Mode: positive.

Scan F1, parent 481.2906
strong (>30%): 98.984 [H4O4P+] 155.010 [C3H8O5P+]
medium (5-30%): 81.070 [C6H9+] 83.086 [C6H11+] 95.086 [C7H11+] 97.101 [C7H13+] 109.101 [C8H13+] 125.096 [C8H13O+] 173.021 [C3H10O6P+] 229.047 [C6H14O7P+]
weak (<5%): 55.055 [C4H7+] 57.070 71.086 121.101 123.117 189.113
Call: Tentatively the lipid LPG O-17:2 (C23H45O8P, [M+H]+). RT 6.7 min.

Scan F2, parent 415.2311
strong (>30%): 97.101 [C7H13+] 125.096 [C8H13O+] 189.112 [C9H17O4+] 255.210 [C19H27+ (loss of C2H8O8)] 273.221 [C19H29O+ (loss of C2H6O7)]
medium (5-30%): 55.055 [C4H7+] 67.055 [C5H7+] 81.070 [C6H9+] 83.086 [C6H11+] 95.085 [C7H11+] 107.085 [C8H11+] 119.085 [C9H11+] 147.116 [C11H15+] 159.117 [C12H15+] 161.132 [C12H17+] 171.102 [C9H15O3+] 227.128 [C12H19O4+ (loss of C9H16O4)] 415.234 [C21H35O8+ (precursor)]
Call: Composition C21H35O8+; not identified further. This scan alone may not settle the call. RT 6.8 min.

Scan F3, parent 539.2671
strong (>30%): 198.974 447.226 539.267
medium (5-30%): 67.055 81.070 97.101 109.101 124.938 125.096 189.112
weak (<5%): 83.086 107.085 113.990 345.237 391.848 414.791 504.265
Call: Small ions: 125.096 C8H13O+, 109.101 C8H13+, 97.101 C7H13+, 81.070 C6H9+, 67.055 C5H7+. No confident formula. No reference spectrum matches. RT 6.8 min.

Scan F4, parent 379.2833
strong (>30%): 123.044 [C7H7O2+] 361.273 [C23H37O3+ (loss of H2O)]
medium (5-30%): 71.086 [C5H11+] 81.070 [C6H9+] 95.085 [C7H11+] 321.211 337.183 338.185 339.222 355.196 357.233
weak (<5%): 78.000 101.066 156.054 256.053 305.777 364.762
Call: Tentative composition C23H39O4+. This ion alone may not settle the call. RT 6.9 min.

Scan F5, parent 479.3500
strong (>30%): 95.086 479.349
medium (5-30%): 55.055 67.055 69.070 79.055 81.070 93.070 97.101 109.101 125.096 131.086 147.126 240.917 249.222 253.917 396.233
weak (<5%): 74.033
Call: Small ions: 131.086 C10H11+, 125.096 C8H13O+, 109.101 C8H13+, 97.101 C7H13+, 95.086 C7H11+, 93.070 C7H9+, 81.070 C6H9+, 79.055 C6H7+, 69.070 C5H9+, 67.055 C5H7+, 55.055 C4H7+. Candidate ion formulas, none certain: C32H47O3+ 0.43. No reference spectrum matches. RT 7.0 min.

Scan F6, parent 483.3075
strong (>30%): 89.060 [C4H9O2+] 98.984 [H4O4P+] 155.010 [C3H8O5P+]
medium (5-30%): 57.070 [C4H9+] 69.070 [C5H9+] 71.086 [C5H11+] 81.070 [C6H9+] 83.086 [C6H11+] 85.101 [C6H13+] 95.086 [C7H11+] 97.101 [C7H13+] 111.116 [C8H15+] 121.102 [C9H13+] 125.096 [C8H13O+] 133.086 [C6H13O3+] 173.021 [C3H10O6P+]
weak (<5%): 67.054 [C5H7+] 229.048 [C6H14O7P+]
Call: Tentatively the lipid LPG O-17:1 (C23H47O8P, [M+H]+). RT 7.0 min.

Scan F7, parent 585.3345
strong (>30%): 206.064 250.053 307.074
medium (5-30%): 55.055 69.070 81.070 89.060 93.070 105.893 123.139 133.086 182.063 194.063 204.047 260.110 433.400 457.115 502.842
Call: Small ions: 133.086 C6H13O3+, 93.070 C7H9+, 89.060 C4H9O2+, 81.070 C6H9+, 69.070 C5H9+, 55.055 C4H7+. No confident formula. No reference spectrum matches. RT 7.7 min.

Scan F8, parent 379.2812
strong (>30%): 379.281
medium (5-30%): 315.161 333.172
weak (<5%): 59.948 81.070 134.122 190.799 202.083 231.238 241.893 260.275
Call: Composition C21H40NaO4+; not identified further. This ion alone may not settle the call. RT 7.9 min.

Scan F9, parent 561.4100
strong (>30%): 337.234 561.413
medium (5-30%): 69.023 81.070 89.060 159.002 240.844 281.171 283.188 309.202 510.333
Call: Small ions: 89.060 C4H9O2+, 81.070 C6H9+. Often a marker: 89.060 (polyethylene glycol unit); isomers are possible. No confident formula. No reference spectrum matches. RT 8.2 min.

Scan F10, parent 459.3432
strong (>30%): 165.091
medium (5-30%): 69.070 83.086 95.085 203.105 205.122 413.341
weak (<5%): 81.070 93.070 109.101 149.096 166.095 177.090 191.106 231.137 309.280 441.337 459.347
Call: Small ions: 95.085 C7H11+, 83.086 C6H11+, 69.070 C5H9+. Candidate ion formulas, none certain: C24H47N2O6+ 0.20. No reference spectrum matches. RT 8.4 min.

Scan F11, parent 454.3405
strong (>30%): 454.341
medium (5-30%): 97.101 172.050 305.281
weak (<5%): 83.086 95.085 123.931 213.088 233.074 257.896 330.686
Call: Small ions: 172.050 C9H6N3O+, 97.101 C7H13+, 95.085 C7H11+, 83.086 C6H11+. No confident formula. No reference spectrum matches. RT 8.5 min.

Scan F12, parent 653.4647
strong (>30%): 55.055 [C4H7+] 83.086 [C6H11+] 97.101 [C7H13+] 125.096 [C8H13O+] 189.112 [C9H17O4+]
medium (5-30%): 57.070 [C4H9+] 67.054 [C5H7+] 71.086 [C5H11+] 79.054 [C6H7+] 81.070 [C6H9+] 85.101 [C6H13+] 95.086 [C7H11+] 107.086 [C8H11+] 109.101 [C8H13+] 153.091 [C9H13O2+] 227.128 [C12H19O4+] 239.237 [C16H31O+] 483.368 [C28H51O6+ (loss of C9H14O3)]
Call: Tentative composition C37H65O9+. RT 8.8 min.

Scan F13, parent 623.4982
strong (>30%): 145.061 [C5H9N2O3+]
medium (5-30%): 116.034 [C4H6NO3+] 381.276 [C21H37N2O4+] 399.284 [C21H39N2O5+]
weak (<5%): 100.109 134.155 137.982 158.132 237.220 [C16H29O+] 314.923 548.826
Call: Tentative composition C36H67N2O6+. This ion alone may not settle the call. RT 9.7 min.

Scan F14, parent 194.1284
strong (>30%): 58.066 [C3H8N+ (loss of C7H8N2O)] 135.044 135.091 [C8H11N2+ (loss of C2H5NO)] 135.117 136.087 [C7H10N3+ (loss of C3H6O)] 152.143 194.130 [C10H16N3O+ (precursor)]
medium (5-30%): 60.045 [C2H6NO+ (loss of C8H10N2)] 93.070 [C7H9+ (loss of C3H7N3O)] 107.085 [C8H11+ (loss of C2H5N3O)] 111.092 [C6H11N2+ (loss of C4H5NO)] 124.087 [C6H10N3+ (loss of C4H6O)] 151.097 152.081 [C7H10N3O+ (loss of C3H6)] 152.093 152.117 [C8H14N3+ (loss of C2H2O)] 153.077 176.081
Call: Likely formula C10H15N3O ([M+H]+, ion C10H16N3O+). RT 11.8 min.

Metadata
Sample origin: Homo sapiens
Instrument: Q Exactive
Study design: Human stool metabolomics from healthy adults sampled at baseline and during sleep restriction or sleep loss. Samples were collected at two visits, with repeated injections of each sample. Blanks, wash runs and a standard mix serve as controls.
Sample: material: stool; method: C18 reverse phase, positive mode, Q Exactive; time: visit 1; extract: ethanol-water (9:1); treatment: sleep restriction/sleep loss
Title: ONR Primary - Stool
Repository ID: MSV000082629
